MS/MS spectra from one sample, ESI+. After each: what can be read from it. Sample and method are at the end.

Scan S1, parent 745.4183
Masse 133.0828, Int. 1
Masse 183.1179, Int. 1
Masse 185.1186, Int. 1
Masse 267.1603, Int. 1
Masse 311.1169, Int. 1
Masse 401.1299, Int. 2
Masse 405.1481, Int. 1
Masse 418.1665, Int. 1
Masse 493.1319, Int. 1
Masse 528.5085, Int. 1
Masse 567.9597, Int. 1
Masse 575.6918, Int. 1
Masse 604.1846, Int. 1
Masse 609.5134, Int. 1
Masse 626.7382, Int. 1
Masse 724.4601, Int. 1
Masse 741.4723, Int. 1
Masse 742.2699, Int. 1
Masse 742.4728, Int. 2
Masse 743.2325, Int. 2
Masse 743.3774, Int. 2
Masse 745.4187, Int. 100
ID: The ion is C32H66NaO17+. This ion alone may not settle the call. Retention 2.8 min.

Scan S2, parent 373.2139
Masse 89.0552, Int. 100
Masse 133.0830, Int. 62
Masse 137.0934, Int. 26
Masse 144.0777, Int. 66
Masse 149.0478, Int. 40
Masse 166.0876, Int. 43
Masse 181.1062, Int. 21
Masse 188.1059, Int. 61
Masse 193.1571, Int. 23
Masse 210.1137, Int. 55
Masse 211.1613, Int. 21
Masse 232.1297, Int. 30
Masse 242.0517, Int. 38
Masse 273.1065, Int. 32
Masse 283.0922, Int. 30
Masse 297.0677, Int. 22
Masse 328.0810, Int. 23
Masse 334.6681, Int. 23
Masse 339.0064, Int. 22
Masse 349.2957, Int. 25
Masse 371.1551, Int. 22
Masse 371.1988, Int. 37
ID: Precursor loses C6H10O5 to 211.1613. Retention 2.8 min.

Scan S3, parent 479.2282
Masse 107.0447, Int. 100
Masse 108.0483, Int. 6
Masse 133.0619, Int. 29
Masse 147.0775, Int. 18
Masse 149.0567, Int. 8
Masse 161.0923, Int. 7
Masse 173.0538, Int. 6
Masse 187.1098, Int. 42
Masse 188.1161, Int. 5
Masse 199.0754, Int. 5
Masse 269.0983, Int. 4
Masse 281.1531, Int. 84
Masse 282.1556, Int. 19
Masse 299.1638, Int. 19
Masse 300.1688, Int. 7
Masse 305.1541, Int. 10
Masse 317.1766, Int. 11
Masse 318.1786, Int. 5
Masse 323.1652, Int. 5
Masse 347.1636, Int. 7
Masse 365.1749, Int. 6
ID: Ion formula probably C25H35O9+. This scan alone may not settle the call. Much of the strong signal is not assigned to this ion. Retention 2.8 min.

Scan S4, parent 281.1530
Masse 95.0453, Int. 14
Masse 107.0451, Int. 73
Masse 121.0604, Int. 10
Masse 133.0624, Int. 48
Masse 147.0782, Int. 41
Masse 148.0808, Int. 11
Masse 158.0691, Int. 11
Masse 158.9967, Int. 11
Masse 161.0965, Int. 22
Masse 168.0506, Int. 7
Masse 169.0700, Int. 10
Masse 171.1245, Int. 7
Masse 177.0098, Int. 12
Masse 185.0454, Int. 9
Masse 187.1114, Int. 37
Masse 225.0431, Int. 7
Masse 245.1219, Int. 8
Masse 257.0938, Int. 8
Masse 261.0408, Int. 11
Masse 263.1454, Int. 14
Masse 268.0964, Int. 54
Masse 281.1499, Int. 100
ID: Ion formula probably C19H21O2+. This scan alone may not settle the call. Much of the strong signal is not assigned to this ion. Retention 2.8 min.

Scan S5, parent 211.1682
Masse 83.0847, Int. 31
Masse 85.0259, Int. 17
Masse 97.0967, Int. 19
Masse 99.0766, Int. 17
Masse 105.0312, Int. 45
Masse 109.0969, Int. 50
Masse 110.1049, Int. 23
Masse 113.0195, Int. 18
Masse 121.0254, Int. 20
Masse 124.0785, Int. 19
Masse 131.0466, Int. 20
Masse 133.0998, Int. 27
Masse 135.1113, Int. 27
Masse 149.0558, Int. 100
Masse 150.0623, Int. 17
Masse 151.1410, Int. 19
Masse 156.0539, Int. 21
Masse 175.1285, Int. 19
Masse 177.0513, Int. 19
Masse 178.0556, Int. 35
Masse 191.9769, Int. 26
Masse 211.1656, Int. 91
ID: The ion is C13H23O2+. This scan alone may not settle the call. Retention 2.8 min.

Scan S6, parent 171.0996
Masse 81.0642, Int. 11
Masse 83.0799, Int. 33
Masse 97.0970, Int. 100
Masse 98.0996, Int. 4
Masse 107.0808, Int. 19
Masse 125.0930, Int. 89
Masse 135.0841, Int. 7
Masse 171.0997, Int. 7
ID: The ion is C9H15O3+. This scan alone may not settle the call. Much of the strong signal is not assigned to this ion. Retention 2.8 min.

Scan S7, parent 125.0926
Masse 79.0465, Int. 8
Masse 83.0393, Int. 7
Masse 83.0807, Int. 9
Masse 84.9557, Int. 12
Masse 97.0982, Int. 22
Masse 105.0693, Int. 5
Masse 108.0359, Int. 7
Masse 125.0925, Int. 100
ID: Ion formula probably C6H14NaO+. This scan alone may not settle the call. Retention 2.8 min.

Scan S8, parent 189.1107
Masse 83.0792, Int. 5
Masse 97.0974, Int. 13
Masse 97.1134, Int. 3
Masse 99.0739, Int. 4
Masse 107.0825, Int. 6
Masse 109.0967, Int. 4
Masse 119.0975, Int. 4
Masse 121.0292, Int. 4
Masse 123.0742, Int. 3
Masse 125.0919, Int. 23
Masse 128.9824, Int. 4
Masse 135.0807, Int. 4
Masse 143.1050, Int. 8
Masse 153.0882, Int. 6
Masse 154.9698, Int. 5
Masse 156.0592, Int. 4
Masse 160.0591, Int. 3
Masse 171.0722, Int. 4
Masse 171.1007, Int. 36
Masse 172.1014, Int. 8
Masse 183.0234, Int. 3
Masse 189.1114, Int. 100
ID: Tentatively Azelaic acid, O=C(O)CCCCCCCC(=O)O (C9H16O4, [M+H]+). Retention 2.8 min.

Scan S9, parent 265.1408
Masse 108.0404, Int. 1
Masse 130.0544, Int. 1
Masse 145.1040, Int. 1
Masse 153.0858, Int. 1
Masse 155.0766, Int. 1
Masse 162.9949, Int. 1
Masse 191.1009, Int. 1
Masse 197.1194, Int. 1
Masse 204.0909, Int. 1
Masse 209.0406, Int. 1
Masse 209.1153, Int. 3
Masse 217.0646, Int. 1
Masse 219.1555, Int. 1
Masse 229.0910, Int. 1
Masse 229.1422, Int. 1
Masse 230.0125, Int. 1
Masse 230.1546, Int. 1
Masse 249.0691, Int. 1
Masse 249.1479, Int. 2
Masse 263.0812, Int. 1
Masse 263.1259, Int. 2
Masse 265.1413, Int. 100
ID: Ion formula probably C15H21O4+. This scan alone may not settle the call. Retention 2.8 min.

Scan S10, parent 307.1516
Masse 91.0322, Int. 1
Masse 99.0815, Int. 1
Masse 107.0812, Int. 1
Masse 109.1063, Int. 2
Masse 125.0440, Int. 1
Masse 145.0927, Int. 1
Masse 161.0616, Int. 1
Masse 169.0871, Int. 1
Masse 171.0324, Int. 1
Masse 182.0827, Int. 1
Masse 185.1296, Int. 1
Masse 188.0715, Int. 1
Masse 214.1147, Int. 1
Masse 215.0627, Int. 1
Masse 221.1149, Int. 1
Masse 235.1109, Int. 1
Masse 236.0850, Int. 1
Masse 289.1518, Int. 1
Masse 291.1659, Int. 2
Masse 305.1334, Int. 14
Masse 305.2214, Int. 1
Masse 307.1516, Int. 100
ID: Ion formula probably C15H24NaO5+. This scan alone may not settle the call. Retention 2.8 min.

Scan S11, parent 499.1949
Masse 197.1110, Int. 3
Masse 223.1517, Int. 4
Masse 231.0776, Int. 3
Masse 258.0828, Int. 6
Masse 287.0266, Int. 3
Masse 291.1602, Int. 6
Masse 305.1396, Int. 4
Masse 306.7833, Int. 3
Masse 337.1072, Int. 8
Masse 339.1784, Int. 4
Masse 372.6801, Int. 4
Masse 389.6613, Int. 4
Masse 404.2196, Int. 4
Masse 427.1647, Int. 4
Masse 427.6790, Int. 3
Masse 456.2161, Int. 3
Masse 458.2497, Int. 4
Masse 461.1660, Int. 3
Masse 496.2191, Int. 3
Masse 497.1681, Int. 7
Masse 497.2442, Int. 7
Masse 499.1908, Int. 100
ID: Ion formula probably C25H32NaO9+. This ion alone may not settle the call. Retention 2.8 min.

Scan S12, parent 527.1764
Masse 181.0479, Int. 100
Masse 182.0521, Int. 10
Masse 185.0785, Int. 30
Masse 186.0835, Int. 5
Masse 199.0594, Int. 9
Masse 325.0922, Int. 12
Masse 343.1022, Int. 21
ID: [M+H]+ of C24H30O13; a weak lead is COc1cc(C(=O)OCC2OC(Oc3cc(OC)c(OC)c(OC)c3)C(O)C(O)C2O)cc(OC)c1O or something close to it. Likely class: Tannins. Retention 2.9 min.
Fragment ions: m/z 343.1022 C15H19O9+; m/z 325.0922 C15H17O8+; m/z 199.0594 C9H11O5+; m/z 185.0785 C9H13O4+; m/z 181.0479 C9H9O4+
Possible structures for C24H30O13 [M+H]+ (probability): 0.12 COc1cc(C(=O)OCC2OC(Oc3cc(OC)c(OC)c(OC)c3)C(O)C(O)C2O)cc(OC)c1O; 0.04 COc1cc(OC)c(OC2OC(COC(=O)c3cc(OC)c(O)c(OC)c3)C(O)C(O)C2O)c(OC)c1 (in silico); 0.84 other

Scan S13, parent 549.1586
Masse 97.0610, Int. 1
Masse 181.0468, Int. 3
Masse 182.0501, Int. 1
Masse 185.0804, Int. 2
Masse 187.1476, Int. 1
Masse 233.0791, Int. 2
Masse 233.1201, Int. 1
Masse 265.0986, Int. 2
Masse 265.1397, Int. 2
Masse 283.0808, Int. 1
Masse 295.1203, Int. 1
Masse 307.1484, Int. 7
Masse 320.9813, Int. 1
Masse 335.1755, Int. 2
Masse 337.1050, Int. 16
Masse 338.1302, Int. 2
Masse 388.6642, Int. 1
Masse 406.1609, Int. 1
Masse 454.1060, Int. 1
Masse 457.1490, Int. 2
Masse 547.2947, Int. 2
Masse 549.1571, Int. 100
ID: Likely formula C24H30O13 ([M+Na]+, ion C24H30NaO13+). This ion alone may not settle the call. Retention 2.9 min.
Fragment ions: m/z 549.1571 precursor; m/z 337.1050 C18H18NaO5+; m/z 320.9813 C11H6NaO10+; m/z 307.1484 C15H24NaO5+; m/z 283.0808 C13H15O7+; m/z 187.1476 C14H19+; m/z 185.0804 C9H13O4+; m/z 181.0468 C7H10NaO4+; m/z 97.0610 C4H10NaO+

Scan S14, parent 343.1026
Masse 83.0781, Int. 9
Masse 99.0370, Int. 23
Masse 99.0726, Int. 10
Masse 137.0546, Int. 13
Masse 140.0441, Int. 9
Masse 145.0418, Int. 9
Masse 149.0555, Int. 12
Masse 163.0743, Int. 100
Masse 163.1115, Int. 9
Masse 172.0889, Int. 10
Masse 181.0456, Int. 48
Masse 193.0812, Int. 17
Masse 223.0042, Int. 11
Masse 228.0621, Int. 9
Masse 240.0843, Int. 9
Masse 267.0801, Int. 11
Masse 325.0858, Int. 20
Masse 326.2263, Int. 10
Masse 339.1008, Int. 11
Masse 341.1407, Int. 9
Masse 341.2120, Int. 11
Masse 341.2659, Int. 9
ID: The ion is C15H19O9+. This scan alone may not settle the call. Much of the strong signal is not assigned to this ion. Retention 2.9 min.

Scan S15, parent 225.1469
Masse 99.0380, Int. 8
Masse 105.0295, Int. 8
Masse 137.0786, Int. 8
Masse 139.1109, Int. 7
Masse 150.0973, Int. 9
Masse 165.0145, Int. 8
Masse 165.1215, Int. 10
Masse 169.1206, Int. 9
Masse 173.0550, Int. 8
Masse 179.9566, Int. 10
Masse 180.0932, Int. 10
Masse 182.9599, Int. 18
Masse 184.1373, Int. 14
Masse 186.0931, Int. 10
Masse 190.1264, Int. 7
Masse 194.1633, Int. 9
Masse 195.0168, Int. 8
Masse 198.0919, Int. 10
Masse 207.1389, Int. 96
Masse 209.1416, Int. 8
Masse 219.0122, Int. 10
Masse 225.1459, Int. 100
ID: Likely formula C13H20O3 ([M+H]+, ion C13H21O3+). This scan alone may not settle the call. Retention 2.9 min.
Fragment ions: m/z 225.1459 precursor; m/z 207.1389 C13H19O2+ loss of H2O; m/z 169.1206 C10H17O2+ loss of C3H4O; m/z 139.1109 C9H15O+ loss of C4H6O2

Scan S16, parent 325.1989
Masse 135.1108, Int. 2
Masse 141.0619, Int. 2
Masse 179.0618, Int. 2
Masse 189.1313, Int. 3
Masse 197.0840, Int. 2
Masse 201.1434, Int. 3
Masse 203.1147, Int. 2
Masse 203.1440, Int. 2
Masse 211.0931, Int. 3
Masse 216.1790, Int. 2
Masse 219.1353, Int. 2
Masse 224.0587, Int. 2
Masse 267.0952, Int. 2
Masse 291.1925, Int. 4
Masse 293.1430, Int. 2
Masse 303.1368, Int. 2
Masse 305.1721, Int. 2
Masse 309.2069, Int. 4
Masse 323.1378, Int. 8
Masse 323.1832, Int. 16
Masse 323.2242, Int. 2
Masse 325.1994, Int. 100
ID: Ion formula probably C16H30NaO5+. This scan alone may not settle the call. Retention 2.9 min.

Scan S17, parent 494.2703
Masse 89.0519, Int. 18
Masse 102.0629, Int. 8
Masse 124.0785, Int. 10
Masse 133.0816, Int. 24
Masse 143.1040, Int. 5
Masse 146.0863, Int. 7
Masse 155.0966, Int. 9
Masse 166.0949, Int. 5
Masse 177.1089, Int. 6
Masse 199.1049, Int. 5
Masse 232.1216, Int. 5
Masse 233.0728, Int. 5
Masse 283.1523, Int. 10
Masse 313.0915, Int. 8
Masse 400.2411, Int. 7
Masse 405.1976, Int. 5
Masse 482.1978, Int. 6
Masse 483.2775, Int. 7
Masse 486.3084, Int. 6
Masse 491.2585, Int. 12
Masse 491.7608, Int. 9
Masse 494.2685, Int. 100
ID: Ion formula probably C26H40NO8+. This ion alone may not settle the call. Retention 2.9 min.

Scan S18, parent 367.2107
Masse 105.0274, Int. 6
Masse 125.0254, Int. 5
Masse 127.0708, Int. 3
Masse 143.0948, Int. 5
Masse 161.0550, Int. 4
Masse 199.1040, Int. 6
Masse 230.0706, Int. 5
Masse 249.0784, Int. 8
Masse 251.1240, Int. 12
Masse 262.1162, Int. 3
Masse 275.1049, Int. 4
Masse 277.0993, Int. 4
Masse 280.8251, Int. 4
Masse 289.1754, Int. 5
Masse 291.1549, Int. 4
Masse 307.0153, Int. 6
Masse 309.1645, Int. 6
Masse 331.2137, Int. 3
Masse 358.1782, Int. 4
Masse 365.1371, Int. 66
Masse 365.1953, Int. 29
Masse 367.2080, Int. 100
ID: Ion formula probably C20H31O6+. This scan alone may not settle the call. Retention 2.9 min.

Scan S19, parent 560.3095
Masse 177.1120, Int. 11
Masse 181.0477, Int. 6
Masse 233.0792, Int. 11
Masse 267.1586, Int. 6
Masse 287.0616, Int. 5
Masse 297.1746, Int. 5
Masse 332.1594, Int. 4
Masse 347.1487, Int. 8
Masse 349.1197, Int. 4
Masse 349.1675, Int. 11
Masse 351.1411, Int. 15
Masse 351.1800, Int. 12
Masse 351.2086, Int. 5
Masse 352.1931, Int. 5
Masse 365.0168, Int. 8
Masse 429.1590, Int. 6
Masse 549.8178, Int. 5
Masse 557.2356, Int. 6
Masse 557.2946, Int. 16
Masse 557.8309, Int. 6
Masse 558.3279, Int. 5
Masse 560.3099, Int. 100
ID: Ion formula probably C27H46NO11+. This scan alone may not settle the call. Retention 3.0 min.

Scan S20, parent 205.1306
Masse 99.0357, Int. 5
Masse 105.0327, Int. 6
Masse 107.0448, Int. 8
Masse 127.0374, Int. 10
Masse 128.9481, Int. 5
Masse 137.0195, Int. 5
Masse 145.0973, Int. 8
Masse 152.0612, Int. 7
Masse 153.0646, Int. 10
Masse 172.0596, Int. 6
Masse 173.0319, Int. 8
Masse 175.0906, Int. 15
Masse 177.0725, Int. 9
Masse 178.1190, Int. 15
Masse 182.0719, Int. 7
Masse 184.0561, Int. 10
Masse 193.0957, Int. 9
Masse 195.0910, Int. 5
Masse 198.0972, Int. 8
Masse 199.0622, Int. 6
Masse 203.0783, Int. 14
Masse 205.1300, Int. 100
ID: The ion is C10H18N2NaO+. This scan alone may not settle the call. Retention 3.0 min.

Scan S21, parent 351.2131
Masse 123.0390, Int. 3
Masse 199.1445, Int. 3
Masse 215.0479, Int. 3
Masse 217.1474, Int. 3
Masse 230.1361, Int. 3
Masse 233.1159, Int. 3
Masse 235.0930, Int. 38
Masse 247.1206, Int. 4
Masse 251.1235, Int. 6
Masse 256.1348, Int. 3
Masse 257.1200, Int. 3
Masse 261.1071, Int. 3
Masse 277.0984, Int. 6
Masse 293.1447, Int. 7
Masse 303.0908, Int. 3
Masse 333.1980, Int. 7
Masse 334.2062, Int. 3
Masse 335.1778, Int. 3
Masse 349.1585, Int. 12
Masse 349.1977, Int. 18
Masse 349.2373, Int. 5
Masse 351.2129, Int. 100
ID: Ion formula probably C20H31O5+. This scan alone may not settle the call. Retention 3.0 min.

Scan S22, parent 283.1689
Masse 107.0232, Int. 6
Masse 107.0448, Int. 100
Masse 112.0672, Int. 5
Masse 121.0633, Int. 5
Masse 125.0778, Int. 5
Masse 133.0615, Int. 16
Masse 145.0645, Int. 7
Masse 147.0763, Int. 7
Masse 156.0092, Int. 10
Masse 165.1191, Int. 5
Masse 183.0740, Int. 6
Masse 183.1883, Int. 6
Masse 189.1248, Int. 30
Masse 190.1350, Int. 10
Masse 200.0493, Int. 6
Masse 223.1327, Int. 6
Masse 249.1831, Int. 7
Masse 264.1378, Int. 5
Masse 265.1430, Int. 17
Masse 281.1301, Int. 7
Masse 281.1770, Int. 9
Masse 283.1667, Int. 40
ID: Ion formula probably C19H23O2+. Much of the strong signal is not assigned to this ion. Retention 3.0 min.

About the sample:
Species: Homo sapiens
Acquired on: maXis
This injection: material: skin; clinical group: healthy
Project: DrugMetabolism
Keywords: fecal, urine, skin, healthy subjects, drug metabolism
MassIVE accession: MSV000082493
